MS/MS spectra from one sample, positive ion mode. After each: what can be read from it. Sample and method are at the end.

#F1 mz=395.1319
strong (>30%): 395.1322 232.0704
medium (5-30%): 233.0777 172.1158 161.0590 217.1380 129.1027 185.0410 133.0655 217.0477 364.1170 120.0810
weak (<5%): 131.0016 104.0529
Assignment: Low-mass fragments fit 129.1027 C6H13N2O+, 120.0810 C8H10N+. Tentative formulas, best first: C16H23N6O2S2+ 0.08. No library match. Eluted at 142 s.

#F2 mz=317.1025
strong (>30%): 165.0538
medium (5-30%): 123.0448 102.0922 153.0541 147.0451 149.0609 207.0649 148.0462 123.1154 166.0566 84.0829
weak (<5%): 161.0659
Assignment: Composition C17H17O6+; not identified further. A better scan would help confirm this. Eluted at 146 s.

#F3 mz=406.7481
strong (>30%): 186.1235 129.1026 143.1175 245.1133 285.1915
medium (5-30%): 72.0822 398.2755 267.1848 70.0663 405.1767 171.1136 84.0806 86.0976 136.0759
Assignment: Low-mass fragments fit 171.1136 C8H15N2O2+, 136.0759 C8H10NO+, 129.1026 C6H13N2O+, 84.0806 C5H10N+. No formula scored well. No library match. Eluted at 168 s.

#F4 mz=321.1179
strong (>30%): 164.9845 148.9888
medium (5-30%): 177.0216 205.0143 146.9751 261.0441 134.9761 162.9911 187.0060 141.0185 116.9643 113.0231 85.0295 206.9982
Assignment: Low-mass fragments fit 141.0185 C6H5O4+, 113.0231 C5H5O3+. No formula scored well. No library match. Eluted at 76 s.

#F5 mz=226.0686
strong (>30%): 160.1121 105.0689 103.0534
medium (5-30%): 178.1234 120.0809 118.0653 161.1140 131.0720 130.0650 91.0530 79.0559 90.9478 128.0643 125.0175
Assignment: No formula scored well. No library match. Eluted at 50 s.

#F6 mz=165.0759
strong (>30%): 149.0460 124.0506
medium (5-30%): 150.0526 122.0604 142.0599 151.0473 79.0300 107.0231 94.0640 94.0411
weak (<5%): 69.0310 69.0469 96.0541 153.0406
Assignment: Likely siloxane background ion. Eluted at 19 s.

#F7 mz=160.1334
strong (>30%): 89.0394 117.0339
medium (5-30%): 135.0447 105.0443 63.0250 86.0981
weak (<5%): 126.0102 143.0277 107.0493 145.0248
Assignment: Best ion formula, uncertain: C8H18NO2+. Much of the strong signal is not assigned to this ion. Eluted at 136 s.

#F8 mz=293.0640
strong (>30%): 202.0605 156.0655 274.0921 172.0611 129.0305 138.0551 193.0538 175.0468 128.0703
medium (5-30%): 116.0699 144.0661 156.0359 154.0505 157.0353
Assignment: Low-mass fragments fit 172.0611 C7H10NO4+, 156.0655 C7H10NO3+, 144.0661 C6H10NO3+, 138.0551 C7H8NO2+, 128.0703 C6H10NO2+. No formula scored well. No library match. Eluted at 19 s.

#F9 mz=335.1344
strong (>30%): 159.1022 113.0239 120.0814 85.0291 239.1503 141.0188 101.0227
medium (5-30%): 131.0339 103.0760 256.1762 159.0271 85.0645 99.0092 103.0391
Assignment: Losses from the precursor: C6H8O6 to 159.1022. Low-mass fragments fit 159.1022 C8H15O3+, 141.0188 C6H5O4+, 120.0814 C8H10N+, 113.0239 C5H5O3+, 85.0291 C4H5O2+. Possible markers: 120.0814 (phenylalanine immonium). No formula scored well. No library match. Eluted at 156 s.

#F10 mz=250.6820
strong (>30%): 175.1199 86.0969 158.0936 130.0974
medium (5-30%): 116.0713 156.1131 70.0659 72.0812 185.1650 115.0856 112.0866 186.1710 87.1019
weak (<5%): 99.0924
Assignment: No formula scored well. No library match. Eluted at 151 s.

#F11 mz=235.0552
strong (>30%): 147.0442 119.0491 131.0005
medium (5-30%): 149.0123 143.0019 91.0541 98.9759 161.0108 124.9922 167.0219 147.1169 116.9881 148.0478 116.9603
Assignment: Low-mass fragments fit 91.0541 C7H7+. Possible markers: 91.0541 (benzyl or tropylium). No formula scored well. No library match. Eluted at 164 s.

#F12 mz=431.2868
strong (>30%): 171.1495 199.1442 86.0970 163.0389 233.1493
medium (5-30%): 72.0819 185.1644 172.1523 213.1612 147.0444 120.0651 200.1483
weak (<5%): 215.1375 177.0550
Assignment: Fragment formulas: 199.1442 C10H19N2O2+, 171.1495 C9H19N2O+. Likely formula C20H38N4O6 ([M+H]+, ion C20H39N4O6+). Eluted at 149 s.
Ranked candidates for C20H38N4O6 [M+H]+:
- CC(C)CC(NC(=O)C(NC(=O)C(N)C(C)C)C(C)C)C(=O)NC(C(=O)O)C(C)O (in silico), p=8%
- CCC(C)C(NC(=O)C(NC(=O)C(N)C(C)C)C(C)C)C(=O)NC(C(=O)O)C(C)O (in silico), p=5%
- none of these, p=87%

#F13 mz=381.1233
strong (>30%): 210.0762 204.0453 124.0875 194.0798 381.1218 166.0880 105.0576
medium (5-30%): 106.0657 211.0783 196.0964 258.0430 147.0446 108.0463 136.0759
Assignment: Low-mass fragments fit 136.0759 C8H10NO+, 124.0875 C6H10N3+, 106.0657 C7H8N+. Tentative formulas, best first: C16H21N4O5S+ 0.37. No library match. Eluted at 165 s.

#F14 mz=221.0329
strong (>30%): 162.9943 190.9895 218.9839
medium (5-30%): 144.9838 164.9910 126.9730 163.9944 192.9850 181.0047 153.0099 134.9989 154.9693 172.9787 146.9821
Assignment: Likely calcium adduct ion: CaC7H12NO3Na+. Eluted at 13 s.

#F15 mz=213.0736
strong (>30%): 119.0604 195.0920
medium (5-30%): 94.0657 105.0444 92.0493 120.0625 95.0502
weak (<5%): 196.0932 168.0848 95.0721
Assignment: Low-mass fragments fit 119.0604 C7H7N2+, 105.0444 C6H5N2+, 94.0657 C6H8N+, 92.0493 C6H6N+. No formula scored well. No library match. Eluted at 167 s.

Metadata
Source given for the study: food metagenome
Acquired on: maXis
Study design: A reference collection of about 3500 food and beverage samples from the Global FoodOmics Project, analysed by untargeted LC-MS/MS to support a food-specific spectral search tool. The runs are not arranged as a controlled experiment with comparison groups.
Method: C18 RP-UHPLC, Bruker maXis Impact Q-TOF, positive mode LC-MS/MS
Material: food and beverage
Extract: ethanol
Data set: Global Foodomics dataset 3500
Tags: food
